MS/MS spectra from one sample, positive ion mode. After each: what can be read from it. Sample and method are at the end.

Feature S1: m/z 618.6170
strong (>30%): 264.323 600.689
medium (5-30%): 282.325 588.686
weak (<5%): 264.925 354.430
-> Likely inorganic or metal-containing ion. This scan alone may not settle the call. Confidence 0.78. Retention 1495 s.

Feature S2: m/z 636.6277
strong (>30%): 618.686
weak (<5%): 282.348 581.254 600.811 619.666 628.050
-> Likely inorganic or metal-containing ion. Confidence 0.80. Retention 1496 s.

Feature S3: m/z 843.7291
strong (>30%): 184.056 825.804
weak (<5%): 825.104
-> Tentative composition C49H100N2O6P+. This scan alone may not settle the call. Some main peaks are unassigned, so the spectrum may be mixed. Retention 1504 s.

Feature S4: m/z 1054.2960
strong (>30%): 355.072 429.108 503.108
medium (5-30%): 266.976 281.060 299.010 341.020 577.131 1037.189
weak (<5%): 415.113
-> Likely siloxane background ion. This scan alone may not settle the call. Confidence 0.93. Retention 1508 s.

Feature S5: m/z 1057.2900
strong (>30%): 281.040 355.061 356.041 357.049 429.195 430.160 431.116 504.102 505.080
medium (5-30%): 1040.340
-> Likely siloxane background ion. This scan alone may not settle the call. Confidence 0.93. Retention 1508 s.

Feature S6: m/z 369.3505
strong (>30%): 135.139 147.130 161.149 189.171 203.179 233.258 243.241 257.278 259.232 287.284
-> The ion is C27H45+. This scan alone may not settle the call. Retention 1518 s.

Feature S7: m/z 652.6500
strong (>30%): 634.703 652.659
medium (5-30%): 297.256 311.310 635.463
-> Tentative composition C42H84NO3+. What was isolated is the M+2 isotope of that ion. Retention 1524 s.

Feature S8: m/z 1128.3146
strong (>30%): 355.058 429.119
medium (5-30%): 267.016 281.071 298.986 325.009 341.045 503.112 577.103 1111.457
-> Likely siloxane background ion. This scan alone may not settle the call. Confidence 0.93. Retention 1530 s.

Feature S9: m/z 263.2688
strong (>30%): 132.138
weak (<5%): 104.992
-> Tentative composition C14H35N2O2+. Confidence 0.74. Retention 1544 s.
Peaks: 132.138 C7H18NO+

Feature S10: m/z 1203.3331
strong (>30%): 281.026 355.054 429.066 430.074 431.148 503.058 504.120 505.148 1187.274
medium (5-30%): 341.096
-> Likely siloxane background ion. This scan alone may not settle the call. Confidence 0.93. Retention 1552 s.

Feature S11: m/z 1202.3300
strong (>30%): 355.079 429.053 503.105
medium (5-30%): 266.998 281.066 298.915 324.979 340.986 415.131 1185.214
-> Likely siloxane background ion. This scan alone may not settle the call. Confidence 0.93. Retention 1552 s.

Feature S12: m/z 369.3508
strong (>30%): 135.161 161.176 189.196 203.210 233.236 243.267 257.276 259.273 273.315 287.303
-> The ion is C27H45+. This scan alone may not settle the call. Some main peaks are unassigned, so the spectrum may be mixed. Retention 1559 s.

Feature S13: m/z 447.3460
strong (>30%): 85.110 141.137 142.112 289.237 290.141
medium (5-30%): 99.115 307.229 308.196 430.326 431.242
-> Tentative composition C28H47O4+. Some main peaks are unassigned, so the spectrum may be mixed. Retention 1563 s.

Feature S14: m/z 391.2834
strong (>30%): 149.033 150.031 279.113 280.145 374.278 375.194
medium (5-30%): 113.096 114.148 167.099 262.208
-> Tentative composition C24H39O4+. Some main peaks are unassigned, so the spectrum may be mixed. Retention 1564 s.

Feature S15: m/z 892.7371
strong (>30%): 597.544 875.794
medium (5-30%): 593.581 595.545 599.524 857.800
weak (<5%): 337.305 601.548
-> Tentative composition C57H98NO6+. Retention 1567 s.

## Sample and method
Sample origin: Homo sapiens
MS platform: LTQ Velos ETD
Run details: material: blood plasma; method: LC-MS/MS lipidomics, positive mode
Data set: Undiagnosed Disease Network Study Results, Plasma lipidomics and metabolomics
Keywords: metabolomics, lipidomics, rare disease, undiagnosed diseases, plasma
